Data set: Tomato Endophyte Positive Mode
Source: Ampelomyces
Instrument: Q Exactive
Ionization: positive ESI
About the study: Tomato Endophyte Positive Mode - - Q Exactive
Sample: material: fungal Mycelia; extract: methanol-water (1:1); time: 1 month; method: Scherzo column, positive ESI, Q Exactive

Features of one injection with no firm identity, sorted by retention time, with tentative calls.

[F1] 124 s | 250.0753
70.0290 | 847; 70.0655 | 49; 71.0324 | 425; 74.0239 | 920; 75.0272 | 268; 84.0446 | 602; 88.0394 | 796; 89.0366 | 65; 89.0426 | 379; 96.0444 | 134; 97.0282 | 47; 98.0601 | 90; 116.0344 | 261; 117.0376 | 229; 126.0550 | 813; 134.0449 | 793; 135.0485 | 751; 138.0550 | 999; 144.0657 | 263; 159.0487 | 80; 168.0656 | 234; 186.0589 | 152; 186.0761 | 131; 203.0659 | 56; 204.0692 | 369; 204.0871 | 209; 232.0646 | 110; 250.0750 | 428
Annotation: [M+H]+ of C8H12N2O7; a weak lead is Aspartyl-Aspartate, NC(CC(=O)O)C(=O)NC(CC(=O)O)C(=O)O or something close to it. What was isolated is the M+1 isotope of that ion.

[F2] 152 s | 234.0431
74.0604 | 59 (C3H8NO+); 76.0219 | 62 (C2H6NS+); 80.0498 | 44 (C5H6N+); 84.0446 | 523 (C4H6NO+); 85.0286 | 267 (C4H5O2+); 85.0478 | 64; 86.0966 | 83 (C5H12N+); 86.9900 | 251 (C3H3OS+); 87.0806 | 128 (C5H11O+); 90.9476 | 38; 95.0604 | 118; 102.0551 | 172 (C4H8NO2+); 104.0707 | 88 (C4H10NO2+); 104.1070 | 437; 105.0005 | 234 (C3H5O2S+); 105.1104 | 75; 118.9675 | 52; 130.0500 | 999 (C5H8NO3+); 142.0323 | 743 (C6H8NOS+); 151.9769 | 65; 162.1026 | 110; 170.0817 | 45 (C8H12NO3+); 170.1176 | 119; 188.0377 | 897 (C7H10NO3S+); 216.0326 | 55 (C8H10NO4S+); 216.1234 | 308; 217.1266 | 123; 234.0431 | 695 (C8H12NO5S+ precursor)
Annotation: Likely formula C8H11NO5S ([M+H]+, ion C8H12NO5S+). Class: Carboxylic acids and derivatives.

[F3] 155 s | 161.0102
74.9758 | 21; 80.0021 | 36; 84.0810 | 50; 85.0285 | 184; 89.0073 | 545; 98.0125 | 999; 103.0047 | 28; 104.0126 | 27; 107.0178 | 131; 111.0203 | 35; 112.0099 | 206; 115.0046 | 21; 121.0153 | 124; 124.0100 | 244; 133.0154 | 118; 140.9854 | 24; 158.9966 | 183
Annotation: Precursor loses CO to 133.0154. By mass alone: 85.0285 C4H5O2+. No formula scored well. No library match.

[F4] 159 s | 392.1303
70.0291 | 162 (C3H4NO+); 74.0240 | 56 (C2H4NO2+); 84.0445 | 999 (C4H6NO+); 85.0285 | 60 (C4H5O2+); 87.0555 | 29; 88.0395 | 34; 102.0550 | 823 (C4H8NO2+); 110.0602 | 32; 130.0500 | 416 (C5H8NO3+); 133.0609 | 48 (C4H9N2O3+); 136.0392 | 53 (C7H6NO2+); 144.0663 | 26; 148.0605 | 482 (C5H10NO4+); 149.0235 | 200 (C8H5O3+); 154.0500 | 96 (C7H8NO3+); 171.0771 | 59 (C7H11N2O3+); 172.0604 | 83 (C7H10NO4+); 182.0448 | 318 (C8H8NO4+); 199.0714 | 147 (C8H11N2O4+); 200.0557 | 28; 217.0822 | 696 (C8H13N2O5+); 228.0504 | 70 (C9H10NO6+); 241.0820 | 82 (C10H13N2O5+); 245.0769 | 585 (C9H13N2O6+); 259.0926 | 94 (C10H15N2O6+); 272.1108 | 108; 310.1027 | 47 (C13H16N3O6+); 392.1304 | 50 (C14H22N3O10+ precursor)
Annotation: [M+H]+ of C14H21N3O10; a weak lead is Asp-Glu-Glu, NC(CC(=O)O)C(=O)NC(CCC(=O)O)C(=O)NC(CCC(=O)O)C(=O)O or something close to it.
Structure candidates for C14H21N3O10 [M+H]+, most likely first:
Asp-Glu-Glu, NC(CC(=O)O)C(=O)NC(CCC(=O)O)C(=O)NC(CCC(=O)O)C(=O)O: 29%
not listed: 71%

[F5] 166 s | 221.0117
73.0287 | 251 (C3H5O2+); 74.9902 | 125 (C2H3OS+); 75.0266 | 402 (C3H7S+); 84.0445 | 90; 86.0966 | 24; 86.9900 | 79 (C3H3OS+); 92.0530 | 22; 102.9849 | 999 (C3H3O2S+); 105.0005 | 47 (C3H5O2S+); 120.9954 | 707 (C3H5O3S+); 130.0502 | 22; 130.0652 | 70; 132.0445 | 36; 132.9954 | 100 (C4H5O3S+); 148.9904 | 141 (C4H5O4S+); 157.0764 | 49; 158.0606 | 118; 175.0867 | 163; 203.0813 | 26; 204.0686 | 45
Annotation: Tentative composition C7H9O6S+.
Structure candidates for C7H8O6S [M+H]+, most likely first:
4-(2-carboxy-2-oxoethyl)sulfanyl-4-oxobutanoic acid, O=C(O)CCC(=O)SCC(=O)C(=O)O: 18%
not listed: 82%

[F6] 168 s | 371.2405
70.0654 | 21; 118.0863 | 900 (C5H12NO2+); 167.1180 | 37; 194.1289 | 66 (C10H16N3O+); 195.1129 | 524 (C10H15N2O2+); 237.1347 | 30; 254.1612 | 999 (C11H20N5O2+)
Annotation: Tentative composition C16H31N6O4+. Another ion of the same compound would help confirm this.

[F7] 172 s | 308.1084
70.0656 | 155 (C4H8N+); 76.0218 | 554; 83.0605 | 137 (C4H7N2+); 84.0445 | 288 (C4H6NO+); 88.0394 | 999 (C3H6NO2+); 100.0394 | 196 (C4H6NO2+); 114.0551 | 240 (C5H8NO2+); 116.0165 | 177; 117.0659 | 293 (C4H9N2O2+); 128.0342 | 110 (C5H6NO3+); 128.0582 | 122; 129.0659 | 782 (C5H9N2O2+); 130.0499 | 182 (C5H8NO3+); 131.0815 | 106 (C5H11N2O2+); 134.0451 | 153 (C4H8NO4+); 144.0112 | 118; 145.0609 | 391 (C5H9N2O3+); 146.0448 | 326 (C5H8NO4+); 157.0610 | 148 (C6H9N2O3+); 162.0220 | 388; 175.0715 | 650 (C6H11N2O4+); 179.0486 | 385; 221.0777 | 97 (C7H13N2O6+); 233.0583 | 132; 272.0877 | 221 (C10H14N3O6+); 273.0715 | 94 (C10H13N2O7+); 290.0981 | 495 (C10H16N3O7+); 308.1097 | 277 (C10H18N3O8+ precursor)
Annotation: [M+H]+ of C10H17N3O8; best candidate, uncertain: Aspergillomarasmine A, NC(CNC(CNC(CC(=O)O)C(=O)O)C(=O)O)C(=O)O. Class: Carboxylic acids and derivatives.
Structure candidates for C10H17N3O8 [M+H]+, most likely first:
Aspergillomarasmine A, NC(CNC(CNC(CC(=O)O)C(=O)O)C(=O)O)C(=O)O: 58%
not listed: 42%

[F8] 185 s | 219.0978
74.0603 | 114 (C3H8NO+); 76.0396 | 25; 84.0446 | 409 (C4H6NO+); 84.9598 | 57; 85.0108 | 20; 86.0966 | 440 (C5H12N+); 87.0554 | 35; 88.0394 | 442 (C3H6NO2+); 90.0550 | 111 (C3H8NO2+); 100.0394 | 61 (C4H6NO2+); 102.0372 | 52; 102.0550 | 216 (C4H8NO2+); 130.0500 | 999 (C5H8NO3+); 131.0815 | 43 (C5H11N2O2+); 132.1020 | 373 (C6H14NO2+); 163.0279 | 25; 173.0923 | 83 (C7H13N2O3+); 173.1286 | 213; 177.0872 | 44 (C6H13N2O4+); 201.1230 | 33; 202.0708 | 29; 219.0979 | 113 (C8H15N2O5+ precursor)
Annotation: Likely formula C8H14N2O5 ([M+H]+, ion C8H15N2O5+). Class: Carboxylic acids and derivatives. A better scan would help confirm this.
Structure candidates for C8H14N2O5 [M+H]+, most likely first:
CC(=O)NC(CNC(C)C(=O)O)C(=O)O (in silico): 7%
Alanine glutamate, CC(N)C(=O)NC(CCC(=O)O)C(=O)O: 6%
CC(=O)NC(COC(=O)C(C)N)C(=O)O (in silico): 4%
not listed: 83%

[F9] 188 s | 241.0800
70.0654 | 22; 84.0445 | 777 (C4H6NO+); 84.0809 | 20; 102.0549 | 41 (C4H8NO2+); 110.0715 | 115; 111.0748 | 51; 112.0374 | 24; 128.0318 | 239 (C3H7NNaO3+); 130.0500 | 228 (C5H8NO3+); 140.0322 | 25; 142.0480 | 20; 152.0319 | 39 (C5H7NNaO3+); 154.0483 | 53 (C5H9NNaO3+); 155.0813 | 42 (C7H11N2O2+); 156.0773 | 46; 157.0802 | 21; 167.0819 | 16; 170.0426 | 249 (C5H9NNaO4+); 171.0758 | 23; 195.0762 | 40; 223.0695 | 92 (C8H12N2NaO4+); 241.0800 | 999 (C8H14N2NaO5+ precursor)
Annotation: Likely formula C8H14N2O5 ([M+Na]+, ion C8H14N2NaO5+). Another ion of the same compound would help confirm this.

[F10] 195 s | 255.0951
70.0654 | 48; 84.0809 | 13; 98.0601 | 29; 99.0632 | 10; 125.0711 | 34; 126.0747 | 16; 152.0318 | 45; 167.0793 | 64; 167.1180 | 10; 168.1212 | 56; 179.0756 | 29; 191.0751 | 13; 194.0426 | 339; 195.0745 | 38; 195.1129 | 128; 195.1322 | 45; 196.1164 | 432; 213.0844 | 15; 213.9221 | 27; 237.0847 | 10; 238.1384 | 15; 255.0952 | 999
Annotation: Ion formula C9H16N2NaO5+; adduct and structure open. Another ion of the same compound would help confirm this.

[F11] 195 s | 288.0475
70.0654 | 126 (C4H8N+); 71.0495 | 48 (C4H7O+); 72.0446 | 50 (C3H6NO+); 76.0396 | 183 (C2H6NO2+); 80.0497 | 61 (C5H6N+); 81.0336 | 83 (C5H5O+); 84.0445 | 151 (C4H6NO+); 86.0238 | 48 (C3H4NO2+); 88.0394 | 183 (C3H6NO2+); 97.0284 | 495 (C5H5O2+); 98.0602 | 62 (C5H8NO+); 98.9842 | 228 (H4O4P+); 108.0444 | 767 (C6H6NO+); 115.0389 | 79 (C5H7O3+); 116.0705 | 201 (C5H10NO2+); 118.0501 | 67 (C4H8NO3+); 126.0550 | 499 (C6H8NO2+); 130.0498 | 88 (C5H8NO3+); 144.0655 | 200 (C6H10NO3+); 154.0500 | 859 (C7H8NO3+); 162.0762 | 46 (C6H12NO4+); 163.0866 | 48; 172.0605 | 999; 181.0974 | 138; 190.0708 | 256 (C7H12NO5+); 229.1006 | 184; 252.0255 | 71; 288.0478 | 254 (C7H15NO9P+ precursor)
Annotation: Likely formula C7H14NO9P ([M+H]+, ion C7H15NO9P+).

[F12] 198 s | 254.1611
70.0654 | 63 (C4H8N+); 98.0601 | 54 (C5H8NO+); 125.0710 | 84 (C6H9N2O+); 167.1181 | 154 (C9H15N2O+); 178.0724 | 70; 190.0724 | 60; 194.1289 | 110 (C10H16N3O+); 195.1129 | 999 (C10H15N2O2+); 208.0829 | 34; 237.1347 | 49 (C11H17N4O2+); 254.1612 | 737 (C11H20N5O2+ precursor)
Annotation: [M+H]+ of C11H19N5O2; a weak lead is Verpacamide A, NC(N)=NCCCC1NC(=O)C2CCCN2C1=O or something close to it. Class: Carboxylic acids and derivatives.
Structure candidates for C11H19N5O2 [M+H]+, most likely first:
Verpacamide A, NC(N)=NCCCC1NC(=O)C2CCCN2C1=O: 60%
not listed: 40%

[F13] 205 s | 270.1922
70.0655 | 82 (C4H8N+); 86.0965 | 55 (C5H12N+); 88.0394 | 22; 98.0601 | 200 (C5H8NO+); 108.0444 | 60 (C6H6NO+); 110.0603 | 28; 113.1076 | 21; 126.0550 | 28; 127.0866 | 31; 137.0459 | 998 (C5H5N4O+); 138.0502 | 851; 138.1278 | 38; 141.1025 | 53 (C7H13N2O+); 154.0500 | 86; 166.1229 | 58 (C10H16NO+); 172.9530 | 41; 182.1653 | 36; 183.1494 | 448 (C10H19N2O+); 190.9630 | 27; 210.1603 | 28; 211.1089 | 31; 211.1444 | 893 (C11H19N2O2+); 228.9796 | 27; 246.9894 | 29; 253.1660 | 133 (C12H21N4O2+); 270.1924 | 999 (C12H24N5O2+ precursor)
Annotation: [M+H]+ of C12H23N5O2; a weak lead is cyclo(L-Leu-Arg), CC(C)CC1NC(=O)C(CCCNC(=N)N)NC1=O or something close to it. Class: Carboxylic acids and derivatives.
Structure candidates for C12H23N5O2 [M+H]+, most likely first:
cyclo(L-Leu-Arg), CC(C)CC1NC(=O)C(CCCNC(=N)N)NC1=O: 61%
CCC(C)C1NC(=O)C(CCCNC(=N)N)NC1=O (in silico): 5%
not listed: 34%

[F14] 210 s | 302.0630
70.0655 | 254 (C4H8N+); 72.0447 | 92 (C3H6NO+); 85.0285 | 83 (C4H5O2+); 86.0601 | 152 (C4H8NO+); 87.0315 | 107; 90.0551 | 324 (C3H8NO2+); 94.0652 | 128 (C6H8N+); 97.0285 | 593 (C5H5O2+); 98.0601 | 113 (C5H8NO+); 98.9843 | 240 (H4O4P+); 102.0551 | 155 (C4H8NO2+); 115.0390 | 90 (C5H7O3+); 116.0706 | 262 (C5H10NO2+); 122.0601 | 999 (C7H8NO+); 124.0759 | 112 (C7H10NO+); 131.0579 | 168; 132.0655 | 78 (C5H10NO3+); 140.0707 | 782 (C7H10NO2+); 144.0656 | 84 (C6H10NO3+); 158.0814 | 751 (C7H12NO3+); 168.0657 | 983; 173.0922 | 169; 176.0918 | 131 (C7H14NO4+); 186.0762 | 798; 204.0869 | 247 (C8H14NO5+); 256.0578 | 296 (C7H15NO7P+); 266.0412 | 98; 302.0633 | 506 (C8H17NO9P+ precursor)
Annotation: Tentative composition C8H17NO9P+.
Structure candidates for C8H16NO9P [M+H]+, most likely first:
CC(NCC(=O)C(O)C(O)COP(=O)(O)O)C(=O)O (in silico): 13%
not listed: 87%

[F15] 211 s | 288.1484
70.0656 | 56 (C4H8N+); 71.0496 | 31 (C4H7O+); 74.0605 | 24; 84.0445 | 31; 84.0810 | 20; 98.0603 | 53 (C5H8NO+); 108.0445 | 35 (C6H6NO+); 111.0554 | 29; 125.0709 | 75 (C6H9N2O+); 126.0551 | 25; 135.0917 | 25; 139.0505 | 22; 140.0705 | 42 (C7H10NO2+); 153.0660 | 78 (C7H9N2O2+); 153.1023 | 112 (C8H13N2O+); 154.0498 | 89; 163.0869 | 177 (C9H11N2O+); 172.0607 | 22; 180.1131 | 26; 181.0973 | 711 (C9H13N2O2+); 201.1061 | 50 (C9H17N2OS+); 228.1166 | 66 (C10H18N3OS+); 229.1008 | 768 (C10H17N2O2S+); 271.1222 | 156 (C11H19N4O2S+); 288.1486 | 999 (C11H22N5O2S+ precursor)
Annotation: Likely formula C11H21N5O2S ([M+H]+, ion C11H22N5O2S+).
Structure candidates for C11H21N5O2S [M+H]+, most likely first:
CSCCC1NC(=O)C(CCCNC(=N)N)NC1=O (in silico): 20%
not listed: 80%

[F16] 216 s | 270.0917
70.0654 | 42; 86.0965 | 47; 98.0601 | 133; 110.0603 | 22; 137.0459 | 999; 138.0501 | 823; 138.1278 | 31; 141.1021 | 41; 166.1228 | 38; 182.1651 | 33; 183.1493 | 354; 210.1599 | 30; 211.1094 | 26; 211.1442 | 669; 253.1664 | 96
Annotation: Precursor loses C5H8O4 to 138.0501. By mass alone: 98.0601 C5H8NO+. No formula scored well. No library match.

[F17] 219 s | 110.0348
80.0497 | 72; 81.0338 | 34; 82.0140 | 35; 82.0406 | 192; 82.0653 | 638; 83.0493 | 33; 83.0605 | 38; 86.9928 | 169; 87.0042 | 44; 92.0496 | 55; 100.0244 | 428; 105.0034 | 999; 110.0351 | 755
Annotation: Ion formula C4H4N3O+; adduct and structure open. May be an in-source fragment.

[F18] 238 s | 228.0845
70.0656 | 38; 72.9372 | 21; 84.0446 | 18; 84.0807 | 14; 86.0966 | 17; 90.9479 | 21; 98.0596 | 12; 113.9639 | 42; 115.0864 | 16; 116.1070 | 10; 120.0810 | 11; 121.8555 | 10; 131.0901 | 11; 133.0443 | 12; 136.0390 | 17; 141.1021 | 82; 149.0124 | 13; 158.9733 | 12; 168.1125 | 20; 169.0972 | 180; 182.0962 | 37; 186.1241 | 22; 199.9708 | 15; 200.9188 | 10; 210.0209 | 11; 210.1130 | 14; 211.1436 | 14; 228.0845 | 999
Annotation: Tentative composition C8H15NNaO5+. Another ion of the same compound would help confirm this.

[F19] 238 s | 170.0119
71.0494 | 35; 72.0811 | 93; 82.0654 | 22; 85.0648 | 23; 99.0441 | 48; 105.9958 | 225 (C2H4NO2S+); 110.0602 | 55; 116.0711 | 21; 117.0547 | 28; 124.0064 | 999 (C2H6NO3S+); 124.0760 | 30; 128.0706 | 140; 142.0865 | 53; 152.0707 | 66; 170.0116 | 50 (C3H8NO5S+ precursor)
Annotation: Likely formula C3H7NO5S ([M+H]+, ion C3H8NO5S+).
Structure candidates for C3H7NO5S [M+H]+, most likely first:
cysteic acid, NC(CS(=O)(=O)O)C(=O)O: 33%
not listed: 67%
